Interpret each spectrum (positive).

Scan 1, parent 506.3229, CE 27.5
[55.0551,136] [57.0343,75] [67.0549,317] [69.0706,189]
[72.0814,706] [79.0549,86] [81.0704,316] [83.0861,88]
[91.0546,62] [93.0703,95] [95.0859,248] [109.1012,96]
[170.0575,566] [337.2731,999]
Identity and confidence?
Tentatively CCCCCC=CCC=CCCCCCCCC(=O)OC(CO)COP(=O)(O)OCCN(C)C or a related isomer (C25H48NO7P, [M+H]+). Class: Glycerophospholipids.
Ranked candidates for C25H48NO7P [M+H]+: CCCCCC=CCC=CCCCCCCCC(=O)OC(CO)COP(=O)(O)OCCN(C)C: 0.24; CCCCCC=CCC=CCCCCCCCC(=O)OCC(O)COP(=O)(O)OCCN(C)C (in silico): 0.07; none of these: 0.69
Peak assignments: 55.0551 = C4H7+; 57.0343 = C3H5O+; 67.0549 = C5H7+; 69.0706 = C5H9+; 72.0814 = C4H10N+; 79.0549 = C6H7+; 81.0704 = C6H9+; 83.0861 = C6H11+; 91.0546 = C7H7+; 93.0703 = C7H9+; 95.0859 = C7H11+; 109.1012 = C8H13+; 170.0575 = C4H13NO4P+; 337.2731 = C21H37O3+

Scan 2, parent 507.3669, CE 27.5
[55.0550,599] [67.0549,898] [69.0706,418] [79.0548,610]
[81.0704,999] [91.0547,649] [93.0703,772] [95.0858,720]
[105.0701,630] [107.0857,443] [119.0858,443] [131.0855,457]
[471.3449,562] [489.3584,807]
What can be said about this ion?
Mass differences fit H2O to 489.3584. Small ions: 131.0855 C10H11+, 119.0858 C9H11+, 107.0857 C8H11+, 105.0701 C8H9+, 95.0858 C7H11+, 93.0703 C7H9+, 91.0547 C7H7+, 81.0704 C6H9+, 79.0548 C6H7+. Often a marker: 91.0547 (benzyl or tropylium); isomers are possible.

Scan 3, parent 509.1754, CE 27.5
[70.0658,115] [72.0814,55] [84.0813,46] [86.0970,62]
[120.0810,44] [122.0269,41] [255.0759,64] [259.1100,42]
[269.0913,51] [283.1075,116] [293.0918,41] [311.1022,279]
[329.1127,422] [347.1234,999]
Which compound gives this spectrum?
Likely formula C23H28N2O11 ([M+H]+, ion C23H29N2O11+).
Peak assignments: 70.0658 = C4H8N+; 72.0814 = C4H10N+; 84.0813 = C5H10N+; 86.0970 = C5H12N+; 120.0810 = C8H10N+; 255.0759 = C14H11N2O3+; 283.1075 = C16H15N2O3+; 311.1022 = C17H15N2O4+; 329.1127 = C17H17N2O5+; 347.1234 = C17H19N2O6+

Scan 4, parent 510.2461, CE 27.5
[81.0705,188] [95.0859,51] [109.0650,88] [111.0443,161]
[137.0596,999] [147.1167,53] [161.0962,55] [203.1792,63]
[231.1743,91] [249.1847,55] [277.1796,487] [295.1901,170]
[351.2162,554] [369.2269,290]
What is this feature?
Mass differences fit C2H8NO4P to 369.2269. Small ions: 147.1167 C11H15+, 111.0443 C6H7O2+, 109.0650 C7H9O+, 95.0859 C7H11+, 81.0705 C6H9+. Formula candidates: C22H41NO10P+, score 0.39.

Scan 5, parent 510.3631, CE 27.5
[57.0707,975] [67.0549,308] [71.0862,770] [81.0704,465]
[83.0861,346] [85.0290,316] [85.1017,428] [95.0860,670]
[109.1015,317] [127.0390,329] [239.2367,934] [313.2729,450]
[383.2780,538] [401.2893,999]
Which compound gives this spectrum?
Tentatively CCCCCCCCCCCCCCCC(=O)OCC1OC(OCC(O)CO)C(O)C(O)C1O or a related isomer (C25H48O9, [M+NH4]+).
Ranked candidates for C25H48O9 [M+NH4]+: CCCCCCCCCCCCCCCC(=O)OCC1OC(OCC(O)CO)C(O)C(O)C1O: 0.23; none of these: 0.77
Peak assignments: 57.0707 = C4H9+; 67.0549 = C5H7+; 71.0862 = C5H11+; 81.0704 = C6H9+; 83.0861 = C6H11+; 85.0290 = C4H5O2+; 85.1017 = C6H13+; 95.0860 = C7H11+; 109.1015 = C8H13+; 127.0390 = C6H7O3+; 239.2367 = C16H31O+; 401.2893 = C22H41O6+

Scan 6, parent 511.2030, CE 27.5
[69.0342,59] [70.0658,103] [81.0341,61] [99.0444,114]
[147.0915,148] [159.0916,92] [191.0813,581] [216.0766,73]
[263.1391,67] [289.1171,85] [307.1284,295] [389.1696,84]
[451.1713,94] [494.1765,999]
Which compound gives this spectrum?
Mass differences fit NH3 to 494.1765. Formula candidates: C22H31N4O10+, score 0.74. Under C22H31N4O10+: main product ions: 494.1765 C22H28N3O10+, 451.1713 C21H27N2O9+, 307.1284 C15H19N2O5+, 263.1391 C14H19N2O3+, 216.0766 C11H10N3O2+, 191.0813 C10H11N2O2+, 159.0916 C10H11N2+, 147.0915 C9H11N2+, 99.0444 C5H7O2+, 81.0341 C5H5O+, 70.0658 C4H8N+, 69.0342 C4H5O+.

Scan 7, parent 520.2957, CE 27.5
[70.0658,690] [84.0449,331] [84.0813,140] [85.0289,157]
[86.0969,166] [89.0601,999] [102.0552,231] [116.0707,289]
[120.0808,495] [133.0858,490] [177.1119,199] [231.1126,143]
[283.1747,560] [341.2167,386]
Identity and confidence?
Small ions: 133.0858 C6H13O3+, 120.0808 C8H10N+, 116.0707 C5H10NO2+, 102.0552 C4H8NO2+, 89.0601 C4H9O2+, 86.0969 C5H12N+, 85.0289 C4H5O2+, 84.0813 C5H10N+, 84.0449 C4H6NO+, 70.0658 C4H8N+. Often a marker: 133.0858 (polyethylene glycol unit), 120.0808 (phenylalanine immonium), 89.0601 (polyethylene glycol unit); isomers are possible.

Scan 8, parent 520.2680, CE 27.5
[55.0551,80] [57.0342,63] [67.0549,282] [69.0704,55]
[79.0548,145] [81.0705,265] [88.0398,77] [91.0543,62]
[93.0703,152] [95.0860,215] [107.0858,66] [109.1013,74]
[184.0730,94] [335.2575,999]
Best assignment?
Tentative composition C24H43NO9P+. Class: Glycerophospholipids.
Peak assignments: 55.0551 = C4H7+; 57.0342 = C3H5O+; 67.0549 = C5H7+; 69.0704 = C5H9+; 79.0548 = C6H7+; 81.0705 = C6H9+; 88.0398 = C3H6NO2+; 91.0543 = C7H7+; 93.0703 = C7H9+; 95.0860 = C7H11+; 107.0858 = C8H11+; 109.1013 = C8H13+; 184.0730 = C5H15NO4P+; 335.2575 = C21H35O3+

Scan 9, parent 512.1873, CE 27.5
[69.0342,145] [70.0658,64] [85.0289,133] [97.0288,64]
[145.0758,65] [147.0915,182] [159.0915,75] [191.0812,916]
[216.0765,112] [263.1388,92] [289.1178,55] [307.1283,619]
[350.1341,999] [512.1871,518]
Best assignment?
Small ions: 159.0915 C10H11N2+, 147.0915 C9H11N2+, 145.0758 C9H9N2+, 97.0288 C5H5O2+, 85.0289 C4H5O2+.

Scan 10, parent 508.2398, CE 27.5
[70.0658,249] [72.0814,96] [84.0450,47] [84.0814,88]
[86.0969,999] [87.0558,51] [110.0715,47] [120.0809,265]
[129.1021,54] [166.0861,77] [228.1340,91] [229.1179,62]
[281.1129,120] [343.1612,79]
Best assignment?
Tentatively Asn-Leu-Phe-Asp, CC(C)CC(NC(=O)C(N)CC(N)=O)C(=O)NC(Cc1ccccc1)C(=O)NC(CC(=O)O)C(=O)O or a related isomer (C23H33N5O8, [M+H]+).
Peak assignments: 70.0658 = C4H8N+; 72.0814 = C4H10N+; 84.0450 = C4H6NO+; 84.0814 = C5H10N+; 86.0969 = C5H12N+; 87.0558 = C3H7N2O+; 110.0715 = C5H8N3+; 120.0809 = C8H10N+; 129.1021 = C6H13N2O+; 166.0861 = C9H12NO2+; 228.1340 = C10H18N3O3+; 229.1179 = C10H17N2O4+; 281.1129 = C13H17N2O5+; 343.1612 = C14H23N4O6+

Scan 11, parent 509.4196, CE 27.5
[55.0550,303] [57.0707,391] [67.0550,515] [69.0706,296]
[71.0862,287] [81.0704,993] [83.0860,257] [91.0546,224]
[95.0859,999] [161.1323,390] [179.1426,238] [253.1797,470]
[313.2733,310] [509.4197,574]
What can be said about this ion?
Tentative composition C31H57O5+.
Peak assignments: 55.0550 = C4H7+; 57.0707 = C4H9+; 67.0550 = C5H7+; 69.0706 = C5H9+; 71.0862 = C5H11+; 81.0704 = C6H9+; 83.0860 = C6H11+; 91.0546 = C7H7+; 95.0859 = C7H11+; 161.1323 = C12H17+; 179.1426 = C12H19O+; 253.1797 = C15H25O3+; 313.2733 = C19H37O3+; 509.4197 = C31H57O5+ precursor

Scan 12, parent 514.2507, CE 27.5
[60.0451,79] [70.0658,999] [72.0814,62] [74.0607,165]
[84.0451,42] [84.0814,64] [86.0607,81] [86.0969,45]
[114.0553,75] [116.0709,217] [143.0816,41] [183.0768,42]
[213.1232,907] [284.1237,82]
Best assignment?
Tentative composition C22H36N5O9+.
Ranked candidates for C22H35N5O9 [M+H]+: CC(C)C(N)C(=O)NC(CO)C(=O)NC(CC(=O)O)C(=O)N1CCCC1C(=O)N1CCCC1C(=O)O (in silico): 0.13; none of these: 0.87
Peak assignments: 60.0451 = C2H6NO+; 70.0658 = C4H8N+; 72.0814 = C4H10N+; 74.0607 = C3H8NO+; 84.0451 = C4H6NO+; 84.0814 = C5H10N+; 86.0607 = C4H8NO+; 86.0969 = C5H12N+; 114.0553 = C5H8NO2+; 116.0709 = C5H10NO2+; 143.0816 = C6H11N2O2+; 183.0768 = C8H11N2O3+; 213.1232 = C10H17N2O3+; 284.1237 = C12H18N3O5+

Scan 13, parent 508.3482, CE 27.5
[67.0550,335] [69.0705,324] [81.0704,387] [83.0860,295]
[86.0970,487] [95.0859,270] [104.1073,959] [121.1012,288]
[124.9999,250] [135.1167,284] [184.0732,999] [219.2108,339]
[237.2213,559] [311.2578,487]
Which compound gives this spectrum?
Small ions: 135.1167 C10H15+, 121.1012 C9H13+, 104.1073 C5H14NO+, 95.0859 C7H11+, 86.0970 C5H12N+, 83.0860 C6H11+, 81.0704 C6H9+, 69.0705 C5H9+. Often a marker: 104.1073 (choline); isomers are possible.

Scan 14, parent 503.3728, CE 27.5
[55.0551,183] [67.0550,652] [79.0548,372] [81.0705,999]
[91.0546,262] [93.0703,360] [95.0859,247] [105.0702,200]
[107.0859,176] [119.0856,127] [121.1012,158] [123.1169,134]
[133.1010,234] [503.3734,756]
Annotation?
Tentative composition C31H51O5+.
Peak assignments: 55.0551 = C4H7+; 67.0550 = C5H7+; 79.0548 = C6H7+; 81.0705 = C6H9+; 91.0546 = C7H7+; 93.0703 = C7H9+; 95.0859 = C7H11+; 105.0702 = C8H9+; 107.0859 = C8H11+; 119.0856 = C9H11+; 121.1012 = C9H13+; 123.1169 = C9H15+; 133.1010 = C10H13+; 503.3734 = C31H51O5+ precursor

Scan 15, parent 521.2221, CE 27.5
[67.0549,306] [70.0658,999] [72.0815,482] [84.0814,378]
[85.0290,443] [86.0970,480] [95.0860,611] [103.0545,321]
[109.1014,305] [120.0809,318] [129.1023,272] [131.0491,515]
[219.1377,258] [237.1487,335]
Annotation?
Small ions: 129.1023 C6H13N2O+, 120.0809 C8H10N+, 109.1014 C8H13+, 103.0545 C8H7+, 95.0860 C7H11+, 86.0970 C5H12N+, 85.0290 C4H5O2+, 84.0814 C5H10N+. Often a marker: 120.0809 (phenylalanine immonium), 86.0970 (leucine or isoleucine immonium), 84.0814 (lysine or pipecolate immonium); isomers are possible.

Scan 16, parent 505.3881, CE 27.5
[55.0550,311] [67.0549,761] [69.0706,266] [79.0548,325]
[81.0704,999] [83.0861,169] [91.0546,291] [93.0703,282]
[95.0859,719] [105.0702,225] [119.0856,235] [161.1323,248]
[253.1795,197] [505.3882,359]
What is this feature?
Tentative composition C31H53O5+.
Peak assignments: 55.0550 = C4H7+; 67.0549 = C5H7+; 69.0706 = C5H9+; 79.0548 = C6H7+; 81.0704 = C6H9+; 83.0861 = C6H11+; 91.0546 = C7H7+; 93.0703 = C7H9+; 95.0859 = C7H11+; 105.0702 = C8H9+; 119.0856 = C9H11+; 161.1323 = C12H17+; 253.1795 = C15H25O3+; 505.3882 = C31H53O5+ precursor

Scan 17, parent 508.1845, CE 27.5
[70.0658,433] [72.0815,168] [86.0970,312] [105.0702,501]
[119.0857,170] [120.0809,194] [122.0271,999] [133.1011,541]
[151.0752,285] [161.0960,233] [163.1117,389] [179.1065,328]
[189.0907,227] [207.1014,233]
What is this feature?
Small ions: 163.1117 C11H15O+, 133.1011 C10H13+, 120.0809 C8H10N+, 119.0857 C9H11+, 105.0702 C8H9+, 86.0970 C5H12N+. Often a marker: 120.0809 (phenylalanine immonium), 86.0970 (leucine or isoleucine immonium); isomers are possible. Formula candidates: C21H34NO11S+, score 0.22.

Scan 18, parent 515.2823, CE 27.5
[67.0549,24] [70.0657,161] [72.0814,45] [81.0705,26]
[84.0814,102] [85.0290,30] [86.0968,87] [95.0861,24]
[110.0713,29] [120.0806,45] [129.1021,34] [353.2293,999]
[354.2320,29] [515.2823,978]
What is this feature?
Mass differences fit C6H10O5 to 353.2293. Small ions: 86.0968 C5H12N+, 84.0814 C5H10N+, 70.0657 C4H8N+. Often a marker: 70.0657 (proline immonium); isomers are possible.

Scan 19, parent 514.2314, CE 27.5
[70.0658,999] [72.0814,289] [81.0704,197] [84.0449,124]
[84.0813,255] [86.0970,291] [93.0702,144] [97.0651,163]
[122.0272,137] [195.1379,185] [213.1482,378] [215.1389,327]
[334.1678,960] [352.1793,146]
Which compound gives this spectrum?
Mass differences fit C6H10O5 to 352.1793, C6H12O6 to 334.1678. Small ions: 97.0651 C6H9O+, 93.0702 C7H9+, 86.0970 C5H12N+, 84.0813 C5H10N+, 84.0449 C4H6NO+, 81.0704 C6H9+, 72.0814 C4H10N+. Often a marker: 86.0970 (leucine or isoleucine immonium), 84.0813 (lysine or pipecolate immonium); isomers are possible.

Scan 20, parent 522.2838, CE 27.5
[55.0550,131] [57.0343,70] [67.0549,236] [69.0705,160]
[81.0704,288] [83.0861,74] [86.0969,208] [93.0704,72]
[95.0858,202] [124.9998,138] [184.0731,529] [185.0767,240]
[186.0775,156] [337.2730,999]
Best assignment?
A weak lead: LPS 18:2, C24H44NO9P, [M+H]+.
Peak assignments: 55.0550 = C4H7+; 57.0343 = C3H5O+; 67.0549 = C5H7+; 69.0705 = C5H9+; 81.0704 = C6H9+; 83.0861 = C6H11+; 86.0969 = C5H12N+; 93.0704 = C7H9+; 95.0858 = C7H11+; 124.9998 = C2H6O4P+; 184.0731 = C5H15NO4P+; 337.2730 = C21H37O3+

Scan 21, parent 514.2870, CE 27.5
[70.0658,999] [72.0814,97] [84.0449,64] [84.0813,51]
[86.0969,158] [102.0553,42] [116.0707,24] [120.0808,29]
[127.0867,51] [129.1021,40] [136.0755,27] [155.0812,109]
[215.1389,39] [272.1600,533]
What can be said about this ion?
Tentative composition C23H40N5O8+.
Peak assignments: 70.0658 = C4H8N+; 72.0814 = C4H10N+; 84.0449 = C4H6NO+; 84.0813 = C5H10N+; 86.0969 = C5H12N+; 102.0553 = C4H8NO2+; 127.0867 = C6H11N2O+; 129.1021 = C6H13N2O+; 155.0812 = C7H11N2O2+; 272.1600 = C12H22N3O4+

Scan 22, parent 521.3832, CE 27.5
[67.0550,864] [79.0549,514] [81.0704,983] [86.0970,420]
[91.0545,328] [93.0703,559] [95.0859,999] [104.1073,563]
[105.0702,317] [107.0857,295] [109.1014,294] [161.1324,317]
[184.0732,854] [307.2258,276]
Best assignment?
Small ions: 161.1324 C12H17+, 109.1014 C8H13+, 107.0857 C8H11+, 105.0702 C8H9+, 104.1073 C5H14NO+, 95.0859 C7H11+, 93.0703 C7H9+, 91.0545 C7H7+, 86.0970 C5H12N+, 81.0704 C6H9+. Often a marker: 104.1073 (choline), 91.0545 (benzyl or tropylium); isomers are possible.

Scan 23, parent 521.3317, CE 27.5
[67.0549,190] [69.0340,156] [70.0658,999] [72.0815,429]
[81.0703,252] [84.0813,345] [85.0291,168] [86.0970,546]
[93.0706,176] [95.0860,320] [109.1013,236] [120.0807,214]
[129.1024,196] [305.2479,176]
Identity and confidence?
Small ions: 129.1024 C6H13N2O+, 120.0807 C8H10N+, 109.1013 C8H13+, 95.0860 C7H11+, 86.0970 C5H12N+, 85.0291 C4H5O2+, 84.0813 C5H10N+, 81.0703 C6H9+, 69.0340 C4H5O+, 67.0549 C5H7+. Often a marker: 120.0807 (phenylalanine immonium), 86.0970 (leucine or isoleucine immonium), 84.0813 (lysine or pipecolate immonium); isomers are possible.

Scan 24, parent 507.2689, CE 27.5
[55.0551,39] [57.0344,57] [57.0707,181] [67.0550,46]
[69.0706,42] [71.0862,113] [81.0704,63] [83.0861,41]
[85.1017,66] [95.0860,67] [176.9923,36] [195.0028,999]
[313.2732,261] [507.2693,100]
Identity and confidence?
Likely the lipid LPG 16:0 (C22H45O9P, [M+Na]+).
Peak assignments: 57.0344 = C3H5O+; 57.0707 = C4H9+; 67.0550 = C5H7+; 69.0706 = C5H9+; 71.0862 = C5H11+; 81.0704 = C6H9+; 83.0861 = C6H11+; 85.1017 = C6H13+; 95.0860 = C7H11+; 195.0028 = C3H9NaO6P+; 313.2732 = C19H37O3+; 507.2693 = C22H45NaO9P+ precursor

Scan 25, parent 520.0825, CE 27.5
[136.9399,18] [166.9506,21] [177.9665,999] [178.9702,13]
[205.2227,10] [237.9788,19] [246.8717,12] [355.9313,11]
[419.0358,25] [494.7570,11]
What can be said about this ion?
Likely inorganic or metal-containing ion.

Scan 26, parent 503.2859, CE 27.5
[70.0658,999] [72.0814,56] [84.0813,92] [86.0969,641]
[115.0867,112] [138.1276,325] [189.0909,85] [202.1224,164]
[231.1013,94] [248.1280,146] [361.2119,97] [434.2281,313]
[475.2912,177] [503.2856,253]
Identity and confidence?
Likely formula C26H38N4O6 ([M+H]+, ion C26H39N4O6+).
Ranked candidates for C26H38N4O6 [M+H]+: Probestin, CC(C)CC(NC(=O)C(O)C(N)Cc1ccccc1)C(=O)N1CCCC1C(=O)N1CCCC1C(=O)O: 0.49; none of these: 0.51
Peak assignments: 70.0658 = C4H8N+; 72.0814 = C4H10N+; 84.0813 = C5H10N+; 86.0969 = C5H12N+; 115.0867 = C5H11N2O+; 138.1276 = C9H16N+; 189.0909 = C12H13O2+; 202.1224 = C13H16NO+; 231.1013 = C14H15O3+; 248.1280 = C14H18NO3+; 361.2119 = C20H29N2O4+; 434.2281 = C22H32N3O6+; 475.2912 = C25H39N4O5+; 503.2856 = C26H39N4O6+ precursor

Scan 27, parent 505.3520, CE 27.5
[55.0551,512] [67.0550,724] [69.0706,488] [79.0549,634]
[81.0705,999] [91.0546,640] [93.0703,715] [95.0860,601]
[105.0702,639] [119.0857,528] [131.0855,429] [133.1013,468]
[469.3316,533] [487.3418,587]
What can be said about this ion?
Mass differences fit H2O to 487.3418, 2 H2O to 469.3316. Small ions: 133.1013 C10H13+, 131.0855 C10H11+, 119.0857 C9H11+, 105.0702 C8H9+, 95.0860 C7H11+, 93.0703 C7H9+, 91.0546 C7H7+, 81.0705 C6H9+. Often a marker: 91.0546 (benzyl or tropylium); isomers are possible.

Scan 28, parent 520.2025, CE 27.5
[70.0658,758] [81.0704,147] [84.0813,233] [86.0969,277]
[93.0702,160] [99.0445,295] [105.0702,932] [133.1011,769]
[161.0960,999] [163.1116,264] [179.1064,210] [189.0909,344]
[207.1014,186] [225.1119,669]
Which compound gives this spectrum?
Small ions: 163.1116 C11H15O+, 133.1011 C10H13+, 105.0702 C8H9+, 99.0445 C5H7O2+, 93.0702 C7H9+, 86.0969 C5H12N+, 84.0813 C5H10N+, 81.0704 C6H9+. Often a marker: 86.0969 (leucine or isoleucine immonium), 84.0813 (lysine or pipecolate immonium); isomers are possible.

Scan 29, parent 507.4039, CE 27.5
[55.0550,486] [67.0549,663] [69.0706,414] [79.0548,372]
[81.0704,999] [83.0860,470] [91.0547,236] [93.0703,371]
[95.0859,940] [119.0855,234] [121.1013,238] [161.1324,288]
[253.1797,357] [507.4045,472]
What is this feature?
Tentative composition C31H55O5+.
Peak assignments: 55.0550 = C4H7+; 67.0549 = C5H7+; 69.0706 = C5H9+; 79.0548 = C6H7+; 81.0704 = C6H9+; 83.0860 = C6H11+; 91.0547 = C7H7+; 93.0703 = C7H9+; 95.0859 = C7H11+; 119.0855 = C9H11+; 121.1013 = C9H13+; 161.1324 = C12H17+; 253.1797 = C15H25O3+; 507.4045 = C31H55O5+ precursor

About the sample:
Source given for the study: Polygonatum cyrtonema
Acquired on: Q Exactive
Project: Reference metabolome of Polygonatum cyrtonema, several tissues, redundant spectra removed
